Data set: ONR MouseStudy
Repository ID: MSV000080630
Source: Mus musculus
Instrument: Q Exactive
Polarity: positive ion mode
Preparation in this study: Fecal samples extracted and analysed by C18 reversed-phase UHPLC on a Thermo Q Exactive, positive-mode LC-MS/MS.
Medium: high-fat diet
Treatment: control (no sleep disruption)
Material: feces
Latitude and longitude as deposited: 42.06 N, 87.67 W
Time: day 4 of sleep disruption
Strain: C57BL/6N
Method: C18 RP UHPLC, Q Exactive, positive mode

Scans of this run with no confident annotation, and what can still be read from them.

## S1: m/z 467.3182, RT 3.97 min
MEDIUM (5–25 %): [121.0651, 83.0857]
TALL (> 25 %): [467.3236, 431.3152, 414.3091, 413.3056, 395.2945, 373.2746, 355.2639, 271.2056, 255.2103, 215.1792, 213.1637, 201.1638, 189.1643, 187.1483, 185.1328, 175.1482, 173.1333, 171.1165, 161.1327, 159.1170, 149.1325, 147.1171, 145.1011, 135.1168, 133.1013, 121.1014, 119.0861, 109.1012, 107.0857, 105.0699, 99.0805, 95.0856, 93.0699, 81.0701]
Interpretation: Low-mass fragments fit 173.1333 C13H17+, 171.1165 C13H15+, 161.1327 C12H17+, 159.1170 C12H15+, 149.1325 C11H17+, 147.1171 C11H15+, 145.1011 C11H13+, 135.1168 C10H15+, 133.1013 C10H13+, 121.1014 C9H13+, 119.0861 C9H11+, 109.1012 C8H13+, 107.0857 C8H11+, 105.0699 C8H9+, 95.0856 C7H11+, 93.0699 C7H9+, 83.0857 C6H11+, 81.0701 C6H9+. Formula candidates: C27H47O4S+, score 0.36; C30H43O4+, score 0.11.

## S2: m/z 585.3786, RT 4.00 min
SHORT (≤ 5 %): [523.2402, 469.3287 [C30H45O4+], 469.2645, 439.1382, 421.6581, 343.1287, 315.2559, 189.1286 [C13H17O+], 161.1325 [C12H17+], 147.0807 [C10H11O+], 143.1066 [C8H15O2+], 141.0907 [C8H13O2+], 135.1172 [C10H15+], 127.1117 [C8H15O+], 109.0645 [C7H9O+], 97.0649 [C6H9O+], 95.0855 [C7H11+], 95.0492 [C6H7O+], 93.0700 [C7H9+], 85.0647 [C5H9O+], 81.0388, 69.0701 [C5H9+]]
MEDIUM (5–25 %): [487.2715 [C28H39O7+ loss of C7H14], 161.0969 [C11H13O+], 137.0961 [C9H13O+], 133.1015 [C10H13+], 126.0222, 125.0960 [C8H13O+], 121.1010 [C9H13+], 119.0860 [C9H11+], 109.1012 [C8H13+], 107.0861 [C8H11+], 99.0805 [C6H11O+], 81.0700 [C6H9+], 59.0608]
TALL (> 25 %): [585.3795 [precursor]]
Interpretation: Ion formula probably C35H53O7+.

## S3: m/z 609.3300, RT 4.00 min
SHORT (≤ 5 %): [591.3186, 347.1603 [C18H23N2O5+], 305.1839, 197.0802, 95.0857, 70.0657]
MEDIUM (5–25 %): [466.2340 [C26H32N3O5+], 359.1610 [C19H23N2O5+], 343.1664 [C19H23N2O4+], 306.1525, 302.1570, 299.1393 [C17H19N2O3+], 288.1423, 245.1283 [C14H17N2O2+], 181.1051, 179.0485 [C13H7O+], 162.0222]
TALL (> 25 %): [305.1500 [C16H21N2O4+], 301.1540 [C17H21N2O3+], 287.1387 [C16H19N2O3+], 180.1020 [C10H14NO2+]]
Interpretation: Ion formula probably C33H45N4O7+.
Structure candidates for C33H44N4O7 [M+H]+, most likely first: CCC1=C(C)C(Cc2[nH]c(Cc3[nH]c(CC4NC(=O)C(C)=C4CCO)c(C)c3CCC(=O)O)c(CCC(=O)O)c2C)NC1=O, p=0.13; something else, p=0.87

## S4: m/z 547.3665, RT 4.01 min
SHORT (≤ 5 %): [413.3017, 410.3135, 391.3007, 207.1744 [C14H23O+], 177.1638 [C13H21+], 173.1328 [C13H17+], 149.1329 [C11H17+], 131.0853 [C10H11+]]
MEDIUM (5–25 %): [530.3524, 529.3522 [C32H49O6+ loss of H2O], 511.3444 [C32H47O5+ loss of 2 H2O], 409.3099 [C28H41O2+], 395.2936 [C27H39O2+], 215.1794 [C16H23+], 205.1594 [C14H21O+], 201.1637 [C15H21+], 189.1637 [C14H21+], 189.1272 [C13H17O+], 187.1479 [C14H19+], 185.1323 [C14H17+], 175.1482 [C13H19+], 161.1325 [C12H17+], 159.1168 [C12H15+], 147.1167 [C11H15+], 145.1012 [C11H13+], 143.0701 [C7H11O3+], 133.1015 [C10H13+], 121.1013 [C9H13+], 119.0856 [C9H11+], 109.1013 [C8H13+], 107.0854 [C8H11+], 95.0857 [C7H11+], 81.0700 [C6H9+]]
TALL (> 25 %): [547.3645 [precursor], 203.1433 [C14H19O+], 140.0683]
Interpretation: Ion formula probably C32H51O7+. This scan alone may not settle the call.

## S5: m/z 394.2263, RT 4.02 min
MEDIUM (5–25 %): [360.1931, 357.2710, 295.2275 [C18H31O3+ loss of H5NO3S], 259.2043, 253.1950, 165.1271 [C11H17O+], 163.1125 [C11H15O+], 161.1325 [C12H17+], 157.1009 [C12H13+], 149.1326 [C11H17+], 145.1012 [C11H13+], 131.0853 [C10H11+], 125.0959 [C8H13O+], 119.0857 [C9H11+], 91.0542 [C7H7+], 83.0856 [C6H11+], 79.0544 [C6H7+], 69.0702 [C5H9+]]
TALL (> 25 %): [359.1883 [C18H31O5S+ loss of H2O + NH3], 279.2321, 278.2193, 277.2168, 159.1170 [C12H15+], 147.1171 [C11H15+], 135.1169 [C10H15+], 133.1010 [C10H13+], 123.1169 [C9H15+], 121.1011 [C9H13+], 109.1010 [C8H13+], 107.0855 [C8H11+], 105.0699 [C8H9+], 95.0855 [C7H11+], 93.0701 [C7H9+], 81.0701 [C6H9+], 67.0546 [C5H7+], 57.0704 [C4H9+]]
Interpretation: C18H36NO6S+; most likely C18H32O6S as [M+NH4]+. No structure assigned. Class: Fatty Acyls.

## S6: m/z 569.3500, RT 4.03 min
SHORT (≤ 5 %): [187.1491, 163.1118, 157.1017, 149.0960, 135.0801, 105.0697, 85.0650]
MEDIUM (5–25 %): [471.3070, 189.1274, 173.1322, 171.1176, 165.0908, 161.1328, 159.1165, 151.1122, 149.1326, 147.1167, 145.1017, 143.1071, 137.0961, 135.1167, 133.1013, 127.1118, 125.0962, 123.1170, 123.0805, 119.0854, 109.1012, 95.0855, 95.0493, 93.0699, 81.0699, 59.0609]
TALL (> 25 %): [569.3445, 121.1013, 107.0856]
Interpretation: Low-mass fragments fit 173.1322 C13H17+, 171.1176 C13H15+, 161.1328 C12H17+, 159.1165 C12H15+, 157.1017 C12H13+, 151.1122 C10H15O+, 149.1326 C11H17+, 147.1167 C11H15+, 145.1017 C11H13+, 143.1071 C8H15O2+, 135.1167 C10H15+, 133.1013 C10H13+, 123.1170 C9H15+, 121.1013 C9H13+, 119.0854 C9H11+, 109.1012 C8H13+, 107.0856 C8H11+, 105.0697 C8H9+, 95.0855 C7H11+, 93.0699 C7H9+, 81.0699 C6H9+, 59.0609 C2H7N2+. Formula candidates: C34H49O7+, score 0.09.

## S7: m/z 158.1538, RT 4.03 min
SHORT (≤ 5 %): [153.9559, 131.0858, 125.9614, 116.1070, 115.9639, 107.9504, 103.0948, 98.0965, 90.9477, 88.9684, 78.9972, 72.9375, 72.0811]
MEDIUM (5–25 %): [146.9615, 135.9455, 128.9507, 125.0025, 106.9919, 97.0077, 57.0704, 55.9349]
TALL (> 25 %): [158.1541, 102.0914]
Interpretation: C9H20NO+; most likely C9H19NO as [M+H]+. No structure assigned.

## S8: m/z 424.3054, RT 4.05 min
SHORT (≤ 5 %): [336.2406, 245.1537, 231.1745 [C16H23O+], 229.1588 [C16H21O+], 225.1637 [C17H21+], 185.1324 [C14H17+], 173.1322 [C13H17+], 161.1324, 157.1012 [C12H13+], 147.1168 [C11H15+], 135.1167, 133.1011, 121.1011 [C9H13+], 119.0855, 109.1013, 95.0856 [C7H11+], 81.0701 [C6H9+]]
MEDIUM (5–25 %): [408.2830, 407.2796 [C24H39O5+ loss of NH3], 390.2722, 354.2511, 335.2367 [C24H31O+ loss of H11NO4], 325.2517 [C23H33O+ loss of CH9NO4], 317.2263, 227.1433 [C16H19O+], 213.1639 [C16H21+], 211.1479 [C16H19+], 199.1481 [C15H19+], 197.1324 [C15H17+], 159.1169 [C12H15+], 145.1013 [C11H13+], 107.0855 [C8H11+]]
TALL (> 25 %): [389.2687 [C24H37O4+ loss of H2O + NH3], 372.2619, 371.2583 [C24H35O3+ loss of 2 H2O + NH3], 353.2476 [C24H33O2+ loss of H9NO3]]
Interpretation: Likely 3-alpha-7-beta-12-keto, CC(CCC(=O)O)C1CCC2C3C(O)CC4CC(O)CCC4(C)C3CC(=O)C12C or a close isomer (C24H38O5, [M+NH4]+).
Structure candidates for C24H38O5 [M+NH4]+, most likely first: 3-alpha-7-beta-12-keto, CC(CCC(=O)O)C1CCC2C3C(O)CC4CC(O)CCC4(C)C3CC(=O)C12C, p=0.47; CC(CCC(=O)O)C1CCC2C3C(=O)C(O)C4CC(O)CCC4(C)C3CCC12C, p=0.05; 3alpha,12beta-Dihydroxy-11-oxo-5beta-cholan-24-oic Acid, CC(CCC(=O)O)C1CCC2C3CCC4CC(O)CCC4(C)C3C(=O)C(O)C12C, p=0.04; CC(CCC(=O)O)C1CCC2C3OC(=O)CC4CC(O)CCC4(C)C3CCC12C, p=0.03; CC(CCC(=O)O)C1CC(=O)C2C3CCC4CC(O)CCC4(C)C3CC(O)C12C, p=0.03; something else, p=0.38

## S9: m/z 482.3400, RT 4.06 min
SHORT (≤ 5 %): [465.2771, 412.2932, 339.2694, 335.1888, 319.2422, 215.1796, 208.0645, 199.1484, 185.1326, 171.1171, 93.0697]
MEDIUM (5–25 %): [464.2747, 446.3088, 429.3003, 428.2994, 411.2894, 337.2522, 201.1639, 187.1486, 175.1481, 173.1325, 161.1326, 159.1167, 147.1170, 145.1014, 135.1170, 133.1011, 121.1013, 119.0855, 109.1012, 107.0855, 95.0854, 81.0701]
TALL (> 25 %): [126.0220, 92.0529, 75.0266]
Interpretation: Low-mass fragments fit 173.1325 C13H17+, 161.1326 C12H17+, 159.1167 C12H15+, 147.1170 C11H15+, 145.1014 C11H13+, 135.1170 C10H15+, 133.1011 C10H13+, 121.1013 C9H13+, 119.0855 C9H11+, 109.1012 C8H13+, 107.0855 C8H11+, 95.0854 C7H11+, 81.0701 C6H9+.

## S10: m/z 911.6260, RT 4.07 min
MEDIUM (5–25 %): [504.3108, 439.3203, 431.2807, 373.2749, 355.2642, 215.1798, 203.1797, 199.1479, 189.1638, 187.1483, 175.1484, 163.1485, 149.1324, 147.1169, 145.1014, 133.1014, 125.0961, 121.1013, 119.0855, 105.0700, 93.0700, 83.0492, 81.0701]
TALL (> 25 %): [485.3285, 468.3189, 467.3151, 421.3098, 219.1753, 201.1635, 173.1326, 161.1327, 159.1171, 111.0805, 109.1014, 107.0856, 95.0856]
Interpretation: Low-mass fragments fit 173.1326 C13H17+, 163.1485 C12H19+, 161.1327 C12H17+, 159.1171 C12H15+, 149.1324 C11H17+, 147.1169 C11H15+, 145.1014 C11H13+, 133.1014 C10H13+, 121.1013 C9H13+, 119.0855 C9H11+, 109.1014 C8H13+, 107.0856 C8H11+, 105.0700 C8H9+, 95.0856 C7H11+, 93.0700 C7H9+, 81.0701 C6H9+.

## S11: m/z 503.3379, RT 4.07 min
MEDIUM (5–25 %): [229.1591 [C16H21O+], 189.1640 [C14H21+], 163.1480 [C12H19+], 157.1017 [C12H13+], 123.1170 [C9H15+], 111.0801 [C7H11O+]]
TALL (> 25 %): [467.3178 [C30H43O4+ loss of 2 H2O], 421.3099 [C29H41O2+ loss of CH6O4], 219.1744 [C15H23O+], 217.1588 [C15H21O+], 205.1594 [C14H21O+], 201.1638 [C15H21+], 199.1479 [C15H19+], 187.1480 [C14H19+], 185.1326 [C14H17+], 175.1479 [C13H19+], 173.1324 [C13H17+], 171.1168 [C13H15+], 161.1326 [C12H17+], 159.1169 [C12H15+], 149.1325 [C11H17+], 148.0040, 147.1167 [C11H15+], 145.1011 [C11H13+], 135.1168 [C10H15+], 133.1012 [C10H13+], 125.0962 [C8H13O+], 121.1012 [C9H13+], 119.0855 [C9H11+], 109.1013 [C8H13+], 107.0855 [C8H11+], 105.0700 [C8H9+], 95.0856 [C7H11+], 93.0699 [C7H9+], 83.0493 [C5H7O+], 81.0701 [C6H9+]]
Interpretation: The ion is C30H47O6+. This scan alone may not settle the call.
Structure candidates for C30H46O6 [M+H]+, most likely first: Medicagenic acid, CC1(C)CCC2(C(=O)O)CCC3(C)C(=CCC4C5(C)CC(O)C(O)C(C)(C(=O)O)C5CCC43C)C2C1, p=0.07; ilexgeninA, CC1CCC2(C(=O)O)CCC3(C)C(=CCC4C5(C)CCC(O)C(C)(C(=O)O)C5CCC43C)C2C1(C)O, p=0.03; 16-Hydroxygypsogenic acid, CC1(C)CCC2(C(=O)O)C(O)CC3(C)C(=CCC4C5(C)CCC(O)C(C)(C(=O)O)C5CCC43C)C2C1, p=0.03; something else, p=0.87

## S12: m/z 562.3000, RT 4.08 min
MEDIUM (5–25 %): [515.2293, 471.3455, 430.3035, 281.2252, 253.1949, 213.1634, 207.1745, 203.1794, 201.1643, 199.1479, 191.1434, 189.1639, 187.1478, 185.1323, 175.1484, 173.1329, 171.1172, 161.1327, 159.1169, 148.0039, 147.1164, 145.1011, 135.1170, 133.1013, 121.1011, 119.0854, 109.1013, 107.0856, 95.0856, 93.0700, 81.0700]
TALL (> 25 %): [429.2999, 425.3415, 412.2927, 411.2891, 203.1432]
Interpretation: Low-mass fragments fit 173.1329 C13H17+, 171.1172 C13H15+, 161.1327 C12H17+, 159.1169 C12H15+, 147.1164 C11H15+, 145.1011 C11H13+, 135.1170 C10H15+, 133.1013 C10H13+, 121.1011 C9H13+, 119.0854 C9H11+, 109.1013 C8H13+, 107.0856 C8H11+, 95.0856 C7H11+, 93.0700 C7H9+, 81.0700 C6H9+.

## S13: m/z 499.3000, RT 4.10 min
MEDIUM (5–25 %): [233.1538 [C15H21O2+], 229.1589 [C16H21O+], 227.1429 [C16H19O+], 213.1636 [C16H21+], 209.1334 [C16H17+], 201.1644 [C15H21+], 199.1484 [C15H19+], 189.1636 [C14H21+], 171.1168 [C13H15+], 157.1015 [C12H13+]]
TALL (> 25 %): [464.2817, 463.2723, 462.2675, 337.2533 [C24H33O+], 319.2416, 219.1378 [C14H19O2+], 208.0639, 187.1483 [C14H19+], 185.1324 [C14H17+], 175.1480 [C13H19+], 173.1326 [C13H17+], 161.1326 [C12H17+], 159.1170 [C12H15+], 147.1167 [C11H15+], 145.1013 [C11H13+], 135.1166 [C10H15+], 133.1012 [C10H13+], 126.0220, 121.1013 [C9H13+], 119.0855 [C9H11+], 109.1013 [C8H13+], 107.0857 [C8H11+], 105.0699 [C8H9+], 95.0855 [C7H11+], 81.0702 [C6H9+], 59.0497 [C3H7O+]]
Interpretation: Ion formula probably C28H44NaO6+. This spectrum alone may not be enough to confirm it.

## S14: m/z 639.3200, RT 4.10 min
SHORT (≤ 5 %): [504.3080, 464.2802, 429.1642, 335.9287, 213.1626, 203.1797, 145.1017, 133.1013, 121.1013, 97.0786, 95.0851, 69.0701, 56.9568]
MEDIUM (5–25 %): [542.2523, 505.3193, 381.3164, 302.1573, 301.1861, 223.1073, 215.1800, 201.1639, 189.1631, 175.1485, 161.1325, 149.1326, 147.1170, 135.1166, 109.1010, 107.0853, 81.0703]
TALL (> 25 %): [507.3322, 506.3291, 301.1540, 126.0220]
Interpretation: Low-mass fragments fit 161.1325 C12H17+, 149.1326 C11H17+, 147.1170 C11H15+, 135.1166 C10H15+, 109.1010 C8H13+, 107.0853 C8H11+, 81.0703 C6H9+.

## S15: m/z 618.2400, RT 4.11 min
SHORT (≤ 5 %): [607.7244, 521.2748, 503.2624, 485.2564, 436.2233, 402.1588, 359.2348, 301.1545, 234.9570, 161.1333, 149.0064, 121.1014, 107.0851, 101.0598 [C5H9O2+], 95.0855 [C7H11+], 91.9277]
MEDIUM (5–25 %): [538.2810 [C26H45NNaO7S+ loss of SO3], 502.2625, 484.2492, 395.2563, 289.1549, 271.1442, 194.0815 [C10H12NO3+], 116.0705 [C5H10NO2+]]
TALL (> 25 %): [520.2713 [C26H43NNaO6S+ loss of H2O4S], 148.0039]
Interpretation: [M+Na]+ of C26H45NO10S2; a weak lead is 3-Sulfocholyltaurine, CC(CCC(=O)NCCS(=O)(=O)O)C1CCC2C3C(O)CC4CC(OS(=O)(=O)O)CCC4(C)C3CC(O)C12C or something close to it.
Structure candidates for C26H45NO10S2 [M+Na]+, most likely first: 3-Sulfocholyltaurine, CC(CCC(=O)NCCS(=O)(=O)O)C1CCC2C3C(O)CC4CC(OS(=O)(=O)O)CCC4(C)C3CC(O)C12C, p=0.14; CC(CCC(=O)NCCS(=O)(=O)O)C1CCC2C3C(OS(=O)(=O)O)CC4CC(O)CCC4(C)C3CC(O)C12C, p=0.09; CC(CCC(=O)NCCS(=O)(=O)O)C1CCC2C3C(OS(=O)(=O)O)C(O)C4CC(O)CCC4(C)C3CCC12C, p=0.07; something else, p=0.70

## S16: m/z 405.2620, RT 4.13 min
SHORT (≤ 5 %): [333.2202 [C24H29O+ loss of H8O4], 223.1692 [C14H23O2+], 211.1456, 182.0801, 173.1321 [C13H17+], 173.0963 [C12H13O+], 171.1172 [C13H15+], 165.0552 [C9H9O3+], 157.1021 [C12H13+], 147.1166 [C11H15+], 136.0755, 135.1166 [C10H15+], 135.0804 [C9H11O+], 133.1014 [C10H13+], 131.0856 [C10H11+], 125.0961 [C8H13O+], 121.1013 [C9H13+], 121.0645 [C8H9O+], 119.0858 [C9H11+], 105.0697 [C8H9+], 83.0857 [C6H11+]]
MEDIUM (5–25 %): [387.2506 [C24H35O4+ loss of H2O], 375.2528 [C23H35O4+ loss of CH2O], 371.2563, 369.2413 [C24H33O3+ loss of 2 H2O], 353.2484, 352.2361, 351.2311 [C24H31O2+ loss of 3 H2O], 159.1171 [C12H15+], 145.1009 [C11H13+], 109.1012 [C8H13+], 107.0855 [C8H11+], 95.0855 [C7H11+], 93.0700 [C7H9+], 81.0701 [C6H9+]]
TALL (> 25 %): [405.2621 [precursor]]
Interpretation: The ion is C24H37O5+.
